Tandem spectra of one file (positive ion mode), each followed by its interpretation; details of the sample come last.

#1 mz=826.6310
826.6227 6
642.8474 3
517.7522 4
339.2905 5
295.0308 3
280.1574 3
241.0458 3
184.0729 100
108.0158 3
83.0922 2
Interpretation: Best ion formula, uncertain: C47H89NO8P+. Estimated probability 0.83.
Peak assignments: 826.6227 C47H89NO8P+ precursor | 184.0729 C5H15NO4P+

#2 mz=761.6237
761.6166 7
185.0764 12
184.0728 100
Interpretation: Likely the lipid PC O-35:1 (C43H86NO7P, [M+H]+). What was isolated is the M+1 isotope of that ion. Estimated probability 0.86.

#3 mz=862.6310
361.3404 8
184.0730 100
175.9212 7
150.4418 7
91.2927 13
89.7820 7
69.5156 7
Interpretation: C50H89NO8P+; most likely C50H88NO8P as [M+H]+. No structure assigned. Class: Glycerophospholipids. Estimated probability 0.82.
Peak assignments: 184.0730 C5H15NO4P+

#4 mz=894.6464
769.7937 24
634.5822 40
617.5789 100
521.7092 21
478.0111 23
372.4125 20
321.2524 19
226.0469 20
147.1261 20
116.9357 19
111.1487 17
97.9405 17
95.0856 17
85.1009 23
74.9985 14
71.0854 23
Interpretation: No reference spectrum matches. No formula scored well.

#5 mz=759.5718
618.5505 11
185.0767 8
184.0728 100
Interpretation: Ion formula C42H81NO8P+; adduct and structure open. What was isolated is the M+1 isotope of that ion. Estimated probability 0.97.

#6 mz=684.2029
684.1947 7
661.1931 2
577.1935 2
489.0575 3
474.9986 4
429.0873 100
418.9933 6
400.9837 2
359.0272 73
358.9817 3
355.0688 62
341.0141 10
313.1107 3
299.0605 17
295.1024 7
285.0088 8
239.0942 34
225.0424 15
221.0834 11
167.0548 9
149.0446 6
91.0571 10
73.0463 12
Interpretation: Likely siloxane background ion. Estimated probability 0.95.

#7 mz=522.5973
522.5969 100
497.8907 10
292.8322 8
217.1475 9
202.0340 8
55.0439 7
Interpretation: Best ion formula, uncertain: C36H76N+.

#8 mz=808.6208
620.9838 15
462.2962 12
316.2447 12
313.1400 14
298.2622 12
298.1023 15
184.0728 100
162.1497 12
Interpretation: Best ion formula, uncertain: C47H87NO7P+. Estimated probability 0.80.
Peak assignments: 462.2962 C23H45NO6P+ | 313.1400 C12H26O7P+ | 184.0728 C5H15NO4P+

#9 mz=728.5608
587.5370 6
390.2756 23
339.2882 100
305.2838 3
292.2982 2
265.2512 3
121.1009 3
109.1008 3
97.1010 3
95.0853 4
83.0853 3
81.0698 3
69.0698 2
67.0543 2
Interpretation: A weak lead: PE O-36:3, C41H78NO7P, [M+H]+. Estimated probability 0.54.
Peak assignments: 587.5370 C39H71O3+ | 390.2756 C20H41NO4P+ | 339.2882 C21H39O3+ | 95.0853 C7H11+

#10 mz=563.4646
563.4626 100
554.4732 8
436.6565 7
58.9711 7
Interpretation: Ion formula C33H64NaO5+; adduct and structure open. This ion alone may not settle the call.

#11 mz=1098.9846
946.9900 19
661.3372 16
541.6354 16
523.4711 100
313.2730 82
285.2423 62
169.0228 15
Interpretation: Ion formula C66H132NO10+; adduct and structure open. Class: Glycerolipids. This ion alone may not settle the call. Estimated probability 0.98.
Peak assignments: 946.9900 C63H128NO3+ | 313.2730 C19H37O3+ | 285.2423 C17H33O3+

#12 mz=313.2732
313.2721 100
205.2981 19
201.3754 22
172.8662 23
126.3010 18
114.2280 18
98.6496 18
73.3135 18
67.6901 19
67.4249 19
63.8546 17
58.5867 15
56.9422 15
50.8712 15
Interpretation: Best ion formula, uncertain: C19H37O3+. May be an in-source fragment. Some main peaks are unassigned, so the spectrum may be mixed.

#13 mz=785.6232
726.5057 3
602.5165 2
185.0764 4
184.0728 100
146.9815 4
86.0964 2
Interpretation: Best ion formula, uncertain: C45H87NO7P+.

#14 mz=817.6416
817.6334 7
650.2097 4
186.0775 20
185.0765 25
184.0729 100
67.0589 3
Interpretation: Best ion formula, uncertain: C45H90N2O8P+. This ion alone may not settle the call. Estimated probability 0.68.
Peak assignments: 817.6334 C45H90N2O8P+ precursor | 184.0729 C5H15NO4P+

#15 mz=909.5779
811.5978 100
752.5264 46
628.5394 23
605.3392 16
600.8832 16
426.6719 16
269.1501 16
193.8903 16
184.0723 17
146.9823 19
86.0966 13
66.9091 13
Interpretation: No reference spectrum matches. No formula scored well. Precursor loses H3PO4 to 811.5978.

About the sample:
Source: Homo sapiens
Instrument: Thermo Q Exactive Orbitrap
Strain: CWR22res
Genotype: empty vector control
Material: prostate cancer cells
Extract: butanol-methanol 1:1
Sample metadata: condition: CWR22res_EV; chromatography: Reversed phase; Acquity CSH C18 (100 x 2.1mm, 1.7um)
Data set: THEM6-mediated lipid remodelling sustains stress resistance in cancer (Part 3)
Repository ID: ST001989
